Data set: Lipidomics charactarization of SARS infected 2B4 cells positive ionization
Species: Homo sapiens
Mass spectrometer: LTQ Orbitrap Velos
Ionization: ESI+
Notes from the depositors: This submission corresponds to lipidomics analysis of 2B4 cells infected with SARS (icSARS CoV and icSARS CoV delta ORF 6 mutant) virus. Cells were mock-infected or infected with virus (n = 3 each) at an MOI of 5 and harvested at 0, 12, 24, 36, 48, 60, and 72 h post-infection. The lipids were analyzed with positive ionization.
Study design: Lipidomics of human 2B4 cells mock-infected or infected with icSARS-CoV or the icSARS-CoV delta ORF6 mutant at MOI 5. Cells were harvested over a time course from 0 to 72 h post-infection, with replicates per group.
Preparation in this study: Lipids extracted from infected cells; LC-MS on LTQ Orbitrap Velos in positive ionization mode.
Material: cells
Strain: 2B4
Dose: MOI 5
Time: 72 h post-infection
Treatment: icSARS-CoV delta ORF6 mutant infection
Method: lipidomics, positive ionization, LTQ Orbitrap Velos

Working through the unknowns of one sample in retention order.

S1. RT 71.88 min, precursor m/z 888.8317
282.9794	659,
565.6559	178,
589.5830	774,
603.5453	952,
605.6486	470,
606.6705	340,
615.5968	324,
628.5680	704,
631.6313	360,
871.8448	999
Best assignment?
Best ion formula, uncertain: C57H110NO5+. This scan alone may not settle the call.

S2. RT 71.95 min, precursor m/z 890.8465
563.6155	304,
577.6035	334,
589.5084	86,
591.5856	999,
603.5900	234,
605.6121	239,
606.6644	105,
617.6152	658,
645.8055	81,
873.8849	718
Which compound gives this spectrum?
Best ion formula, uncertain: C57H112NO5+. This scan alone may not settle the call.

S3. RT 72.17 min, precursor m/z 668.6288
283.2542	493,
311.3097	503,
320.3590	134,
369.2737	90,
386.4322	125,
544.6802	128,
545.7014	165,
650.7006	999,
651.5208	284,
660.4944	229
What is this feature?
Best ion formula, uncertain: C45H82NO2+. This scan alone may not settle the call. Much of the strong signal is not assigned to this ion.

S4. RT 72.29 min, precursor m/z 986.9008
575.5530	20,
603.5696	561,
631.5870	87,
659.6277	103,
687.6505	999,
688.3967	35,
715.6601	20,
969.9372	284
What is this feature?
Best ion formula, uncertain: C63H120NO6+.

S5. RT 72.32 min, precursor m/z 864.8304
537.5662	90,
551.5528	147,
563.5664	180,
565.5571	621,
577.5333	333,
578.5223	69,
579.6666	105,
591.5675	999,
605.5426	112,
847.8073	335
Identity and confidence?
Fragments: 847.8073 C55H107O5+, 591.5675 C39H75O3+. Best ion formula, uncertain: C55H110NO5+.

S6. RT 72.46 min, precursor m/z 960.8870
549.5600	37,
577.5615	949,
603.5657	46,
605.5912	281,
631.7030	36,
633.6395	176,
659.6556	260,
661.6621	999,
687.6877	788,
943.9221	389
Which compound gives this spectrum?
Ion formula C61H118NO6+; adduct and structure open. This scan alone may not settle the call.

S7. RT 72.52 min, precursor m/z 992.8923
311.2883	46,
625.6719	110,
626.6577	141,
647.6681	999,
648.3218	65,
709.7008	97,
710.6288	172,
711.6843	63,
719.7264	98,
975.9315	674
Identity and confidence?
Best ion formula, uncertain: C65H118NO5+. Another ion of the same compound would help confirm this.

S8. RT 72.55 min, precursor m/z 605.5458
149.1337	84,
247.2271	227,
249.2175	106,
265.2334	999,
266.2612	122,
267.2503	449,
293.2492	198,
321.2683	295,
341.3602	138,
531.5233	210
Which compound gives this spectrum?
Best ion formula, uncertain: C39H73O4+.

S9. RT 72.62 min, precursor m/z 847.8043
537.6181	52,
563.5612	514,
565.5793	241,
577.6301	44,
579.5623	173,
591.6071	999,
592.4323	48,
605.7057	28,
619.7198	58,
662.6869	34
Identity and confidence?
Best ion formula, uncertain: C55H107O5+. This scan alone may not settle the call.

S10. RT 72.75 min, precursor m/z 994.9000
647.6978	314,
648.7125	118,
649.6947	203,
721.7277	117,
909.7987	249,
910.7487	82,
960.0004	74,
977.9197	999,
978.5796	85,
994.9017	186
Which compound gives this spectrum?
Best ion formula, uncertain: C65H118NO5+. What was isolated is the M+2 isotope of that ion.

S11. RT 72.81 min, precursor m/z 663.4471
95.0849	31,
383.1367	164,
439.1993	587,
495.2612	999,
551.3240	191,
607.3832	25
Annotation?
Fragments: 495.2612 C30H40O4P+, 439.1993 C26H32O4P+. [M+H]+ of C42H63O4P; probably Tris(2,4-di-tert-butylphenyl)phosphate, CC(C)(C)c1ccc(OP(=O)(Oc2ccc(C(C)(C)C)cc2C(C)(C)C)Oc2ccc(C(C)(C)C)cc2C(C)(C)C)c(C(C)(C)C)c1 or a near isomer. Likely class: Organic phosphoric acids and derivatives. (p = 0.83).
Candidates for C42H63O4P [M+H]+, with the chance of each: Tris(2,4-di-tert-butylphenyl)phosphate, CC(C)(C)c1ccc(OP(=O)(Oc2ccc(C(C)(C)C)cc2C(C)(C)C)Oc2ccc(C(C)(C)C)cc2C(C)(C)C)c(C(C)(C)C)c1 0.43 | tris(3,5-ditert-butylphenyl) phosphate, CC(C)(C)c1cc(OP(=O)(Oc2cc(C(C)(C)C)cc(C(C)(C)C)c2)Oc2cc(C(C)(C)C)cc(C(C)(C)C)c2)cc(C(C)(C)C)c1 0.03 | something else 0.54

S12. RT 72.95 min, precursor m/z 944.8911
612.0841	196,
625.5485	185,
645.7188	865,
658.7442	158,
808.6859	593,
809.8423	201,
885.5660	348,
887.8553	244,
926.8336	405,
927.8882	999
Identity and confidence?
Best ion formula, uncertain: C61H118NO5+.

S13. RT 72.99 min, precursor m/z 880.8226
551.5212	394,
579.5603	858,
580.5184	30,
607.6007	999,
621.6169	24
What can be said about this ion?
Ion formula C55H110NO6+; adduct and structure open. This scan alone may not settle the call.

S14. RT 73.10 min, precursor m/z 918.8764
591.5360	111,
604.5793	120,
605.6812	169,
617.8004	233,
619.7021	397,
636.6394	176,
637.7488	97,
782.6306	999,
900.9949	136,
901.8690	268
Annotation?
Best ion formula, uncertain: C59H116NO5+.

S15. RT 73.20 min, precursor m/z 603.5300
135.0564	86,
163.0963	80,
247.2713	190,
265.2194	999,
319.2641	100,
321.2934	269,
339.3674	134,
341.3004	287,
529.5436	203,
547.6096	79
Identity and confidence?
Best ion formula, uncertain: C39H71O4+.

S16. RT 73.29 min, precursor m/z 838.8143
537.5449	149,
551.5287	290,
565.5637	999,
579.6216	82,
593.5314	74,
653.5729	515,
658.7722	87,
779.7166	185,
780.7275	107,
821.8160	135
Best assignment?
Best ion formula, uncertain: C53H108NO5+. This scan alone may not settle the call.

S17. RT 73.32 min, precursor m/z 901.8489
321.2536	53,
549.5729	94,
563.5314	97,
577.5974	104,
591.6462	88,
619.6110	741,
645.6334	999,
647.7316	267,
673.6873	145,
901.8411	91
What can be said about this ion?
Best ion formula, uncertain: C59H113O5+. This scan alone may not settle the call.

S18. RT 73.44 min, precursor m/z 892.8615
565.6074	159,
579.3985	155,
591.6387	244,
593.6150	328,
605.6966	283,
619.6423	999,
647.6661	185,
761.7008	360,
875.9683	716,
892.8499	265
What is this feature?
Best ion formula, uncertain: C57H114NO5+. This scan alone may not settle the call.

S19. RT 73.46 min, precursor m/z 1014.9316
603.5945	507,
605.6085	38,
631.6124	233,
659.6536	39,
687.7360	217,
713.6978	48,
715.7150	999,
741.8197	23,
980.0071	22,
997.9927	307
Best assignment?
Best ion formula, uncertain: C65H124NO6+. This scan alone may not settle the call.

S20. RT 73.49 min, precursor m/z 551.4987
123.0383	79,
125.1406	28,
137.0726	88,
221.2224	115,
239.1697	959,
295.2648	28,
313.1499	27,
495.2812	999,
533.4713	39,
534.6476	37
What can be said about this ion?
Ion formula C35H67O4+; adduct and structure open. This scan alone may not settle the call.

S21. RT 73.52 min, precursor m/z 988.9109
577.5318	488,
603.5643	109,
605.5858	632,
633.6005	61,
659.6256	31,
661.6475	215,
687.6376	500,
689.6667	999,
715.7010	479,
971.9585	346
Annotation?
Best ion formula, uncertain: C63H120NO6+. What was isolated is the M+2 isotope of that ion.

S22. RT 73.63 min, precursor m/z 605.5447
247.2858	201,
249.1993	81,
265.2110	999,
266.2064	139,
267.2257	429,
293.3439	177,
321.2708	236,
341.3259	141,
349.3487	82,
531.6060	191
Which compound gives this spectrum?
Best ion formula, uncertain: C39H73O4+.

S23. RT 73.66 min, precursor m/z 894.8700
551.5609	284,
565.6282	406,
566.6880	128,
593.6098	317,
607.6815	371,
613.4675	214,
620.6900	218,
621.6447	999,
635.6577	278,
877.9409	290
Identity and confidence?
Best ion formula, uncertain: C57H114NO5+. What was isolated is the M+2 isotope of that ion.

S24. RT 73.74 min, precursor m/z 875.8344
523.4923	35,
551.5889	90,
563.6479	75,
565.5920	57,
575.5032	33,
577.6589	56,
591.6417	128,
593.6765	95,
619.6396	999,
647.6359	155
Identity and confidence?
Ion formula C57H111O5+; adduct and structure open. This scan alone may not settle the call.

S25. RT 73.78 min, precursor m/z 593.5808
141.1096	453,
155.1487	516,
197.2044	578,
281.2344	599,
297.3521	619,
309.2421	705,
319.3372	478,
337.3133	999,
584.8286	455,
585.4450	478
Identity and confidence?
Best ion formula, uncertain: C39H77O3+. This scan alone may not settle the call.

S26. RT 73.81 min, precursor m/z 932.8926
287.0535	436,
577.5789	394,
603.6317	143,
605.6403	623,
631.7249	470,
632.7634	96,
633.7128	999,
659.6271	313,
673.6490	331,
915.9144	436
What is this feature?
Best ion formula, uncertain: C60H118NO5+.

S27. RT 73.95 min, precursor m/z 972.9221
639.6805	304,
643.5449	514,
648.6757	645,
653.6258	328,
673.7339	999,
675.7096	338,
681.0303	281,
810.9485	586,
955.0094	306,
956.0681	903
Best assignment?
Best ion formula, uncertain: C63H122NO5+.

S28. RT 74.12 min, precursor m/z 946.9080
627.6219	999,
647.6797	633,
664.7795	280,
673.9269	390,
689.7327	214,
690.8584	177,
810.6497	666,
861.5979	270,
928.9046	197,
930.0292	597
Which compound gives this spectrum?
Best ion formula, uncertain: C61H120NO5+.

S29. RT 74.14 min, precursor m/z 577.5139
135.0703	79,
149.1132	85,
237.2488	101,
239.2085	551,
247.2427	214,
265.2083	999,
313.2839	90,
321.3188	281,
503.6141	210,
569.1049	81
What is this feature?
Ion formula C37H69O4+; adduct and structure open. This scan alone may not settle the call.

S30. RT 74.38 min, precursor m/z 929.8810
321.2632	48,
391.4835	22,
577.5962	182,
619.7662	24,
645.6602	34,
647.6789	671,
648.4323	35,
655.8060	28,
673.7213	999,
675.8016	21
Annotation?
Best ion formula, uncertain: C61H117O5+. This scan alone may not settle the call.

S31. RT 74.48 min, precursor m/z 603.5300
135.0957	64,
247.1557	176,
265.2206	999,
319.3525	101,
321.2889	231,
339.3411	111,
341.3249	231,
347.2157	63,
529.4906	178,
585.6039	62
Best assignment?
Best ion formula, uncertain: C39H71O4+. Much of the strong signal is not assigned to this ion.

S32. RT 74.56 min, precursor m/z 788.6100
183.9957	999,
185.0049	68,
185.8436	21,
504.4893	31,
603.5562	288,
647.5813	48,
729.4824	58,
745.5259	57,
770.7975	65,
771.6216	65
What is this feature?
Best ion formula, uncertain: C44H87NO8P+. This scan alone may not settle the call.

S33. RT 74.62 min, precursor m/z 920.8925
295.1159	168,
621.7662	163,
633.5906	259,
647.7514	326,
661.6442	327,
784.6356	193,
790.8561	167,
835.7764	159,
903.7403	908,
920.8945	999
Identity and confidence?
Best ion formula, uncertain: C59H118NO5+. This scan alone may not settle the call.

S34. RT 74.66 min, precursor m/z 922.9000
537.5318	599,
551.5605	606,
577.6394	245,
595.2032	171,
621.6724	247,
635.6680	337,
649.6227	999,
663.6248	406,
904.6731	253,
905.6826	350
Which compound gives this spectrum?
Best ion formula, uncertain: C59H118NO5+. What was isolated is the M+2 isotope of that ion.
